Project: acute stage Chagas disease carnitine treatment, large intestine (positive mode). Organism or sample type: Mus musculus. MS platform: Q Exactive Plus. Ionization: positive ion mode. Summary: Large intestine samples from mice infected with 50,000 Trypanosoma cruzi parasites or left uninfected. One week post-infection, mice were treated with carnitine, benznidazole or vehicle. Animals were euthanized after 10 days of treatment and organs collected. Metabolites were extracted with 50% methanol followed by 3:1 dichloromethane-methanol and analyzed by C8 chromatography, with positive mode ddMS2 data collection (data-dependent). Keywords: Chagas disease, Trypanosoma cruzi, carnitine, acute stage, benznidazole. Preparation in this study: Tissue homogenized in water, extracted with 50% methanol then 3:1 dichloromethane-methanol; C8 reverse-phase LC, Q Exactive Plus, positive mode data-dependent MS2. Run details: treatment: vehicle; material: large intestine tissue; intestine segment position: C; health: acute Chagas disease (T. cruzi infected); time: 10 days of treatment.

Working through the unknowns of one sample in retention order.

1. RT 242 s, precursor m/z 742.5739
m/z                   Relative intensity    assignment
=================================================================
57.0705               33
60.0814               60                    C3H10N+
71.0735               39
86.0968               326                   C5H12N+
98.9845               32
124.9998              202                   C2H6O4P+
146.9817              49
184.0732              999                   C5H15NO4P+
185.0767              41
Assignment: Likely the lipid PC O-34:3 (C42H80NO7P, [M+H]+). Confidence 0.88.

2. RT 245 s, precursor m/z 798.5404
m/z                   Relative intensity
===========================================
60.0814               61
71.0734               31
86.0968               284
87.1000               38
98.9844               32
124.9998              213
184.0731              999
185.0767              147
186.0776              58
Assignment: Low-mass fragments fit 86.0968 C5H12N+, 60.0814 C3H10N+.

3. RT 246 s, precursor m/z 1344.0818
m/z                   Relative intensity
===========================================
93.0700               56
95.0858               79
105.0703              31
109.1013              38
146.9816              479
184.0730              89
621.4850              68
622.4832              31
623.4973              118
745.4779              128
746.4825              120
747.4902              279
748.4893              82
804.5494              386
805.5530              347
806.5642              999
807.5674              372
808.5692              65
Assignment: Low-mass fragments fit 95.0858 C7H11+, 93.0700 C7H9+.

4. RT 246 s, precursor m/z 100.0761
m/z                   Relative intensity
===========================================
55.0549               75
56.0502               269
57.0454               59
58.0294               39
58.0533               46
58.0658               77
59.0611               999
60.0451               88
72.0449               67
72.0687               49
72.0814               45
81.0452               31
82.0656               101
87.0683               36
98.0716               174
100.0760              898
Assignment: Ion formula C5H10NO+; adduct and structure open.

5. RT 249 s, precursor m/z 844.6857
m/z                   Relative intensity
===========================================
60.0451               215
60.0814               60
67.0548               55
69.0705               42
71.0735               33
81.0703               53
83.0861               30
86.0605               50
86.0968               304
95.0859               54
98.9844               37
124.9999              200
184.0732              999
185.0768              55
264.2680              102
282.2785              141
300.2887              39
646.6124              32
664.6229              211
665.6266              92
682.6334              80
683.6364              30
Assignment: Neutral losses: C6H12O6 to 664.6229. Low-mass fragments fit 95.0859 C7H11+, 86.0968 C5H12N+, 86.0605 C4H8NO+, 81.0703 C6H9+, 67.0548 C5H7+, 60.0814 C3H10N+, 60.0451 C2H6NO+.

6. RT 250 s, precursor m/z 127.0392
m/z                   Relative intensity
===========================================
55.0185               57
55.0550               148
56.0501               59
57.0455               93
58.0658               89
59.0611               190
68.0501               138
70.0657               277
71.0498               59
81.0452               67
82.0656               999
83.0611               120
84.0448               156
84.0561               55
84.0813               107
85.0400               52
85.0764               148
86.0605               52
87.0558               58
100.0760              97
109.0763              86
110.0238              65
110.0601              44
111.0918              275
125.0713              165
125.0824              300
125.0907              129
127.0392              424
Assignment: Low-mass fragments fit 85.0400 C3H5N2O+, 81.0452 C4H5N2+, 71.0498 C4H7O+, 57.0455 C2H5N2+, 55.0550 C4H7+, 55.0185 C3H3O+.

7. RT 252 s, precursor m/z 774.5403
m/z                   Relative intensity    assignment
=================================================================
55.0550               34
60.0815               62                    C3H10N+
67.0548               76                    C5H7+
69.0705               32
71.0735               32
79.0547               65                    C6H7+
81.0704               61                    C6H9+
86.0969               286                   C5H12N+
91.0546               72                    C7H7+
93.0703               55                    C7H9+
95.0858               44                    C7H11+
98.9845               30
105.0700              36
120.9662              78
124.9999              200                   C2H6O4P+
164.0081              64
184.0732              999                   C5H15NO4P+
185.0770              89
385.2729              133
Assignment: Ion formula C45H77NO7P+; adduct and structure open. Class: Glycerophospholipids. This scan alone may not settle the call. Confidence 0.91.

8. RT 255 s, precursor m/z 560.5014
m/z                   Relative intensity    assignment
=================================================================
55.0550               104                   C4H7+
57.0706               67                    C4H9+
67.0548               130                   C5H7+
69.0341               97                    C4H5O+
69.0704               120                   C5H9+
71.0862               37                    C5H11+
79.0548               87                    C6H7+
81.0704               174                   C6H9+
83.0496               23                    C5H7O+
83.0859               87                    C6H11+
85.1017               20                    C6H13+
91.0546               10                    C7H7+
93.0703               92                    C7H9+
95.0858               131                   C7H11+
97.0650               53                    C6H9O+
97.1014               62                    C7H13+
107.0857              53                    C8H11+
109.1013              61                    C8H13+
111.1172              12                    C8H15+
121.1012              84                    C9H13+
123.1170              22                    C9H15+
135.1166              50                    C10H15+
149.1322              11                    C11H17+
261.2572              12
262.2533              23                    C18H32N+
265.2517              11                    C16H34NaO+
279.2677              120
560.5004              999                   C34H67NNaO3+ precursor
Assignment: C34H67NNaO3+; most likely C34H67NO3 as [M+Na]+. No structure assigned. Confidence 0.78.
